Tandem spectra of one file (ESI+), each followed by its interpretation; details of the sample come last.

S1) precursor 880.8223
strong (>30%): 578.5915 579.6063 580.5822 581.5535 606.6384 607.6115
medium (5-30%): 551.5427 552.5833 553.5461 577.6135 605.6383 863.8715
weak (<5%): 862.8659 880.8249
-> Best ion formula, uncertain: C55H108NO6+. The selected precursor is its M+2 isotope peak. Eluted at 1728 s.

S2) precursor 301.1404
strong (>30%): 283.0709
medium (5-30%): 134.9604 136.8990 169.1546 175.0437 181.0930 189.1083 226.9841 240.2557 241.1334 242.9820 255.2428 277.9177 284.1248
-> The ion is C16H22NaO4+. Another ion of the same compound would help confirm this. Much of the strong signal is not assigned to this ion. Eluted at 1732 s.

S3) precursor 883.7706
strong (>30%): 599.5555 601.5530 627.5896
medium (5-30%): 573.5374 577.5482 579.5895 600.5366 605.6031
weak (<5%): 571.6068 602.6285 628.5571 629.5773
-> The ion is C55H104NaO6+. This scan alone may not settle the call. Eluted at 1730 s.

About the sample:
Organism or sample type: Homo sapiens
Instrument: LTQ Orbitrap Velos
Preparation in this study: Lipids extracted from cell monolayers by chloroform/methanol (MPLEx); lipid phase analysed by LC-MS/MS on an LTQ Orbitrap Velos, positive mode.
Treatment: Ebola virus infection
Time: 8 h
Material: hepatocarcinoma cell line cells
Extract: chloroform/methanol lipid phase (MPLEx)
Method: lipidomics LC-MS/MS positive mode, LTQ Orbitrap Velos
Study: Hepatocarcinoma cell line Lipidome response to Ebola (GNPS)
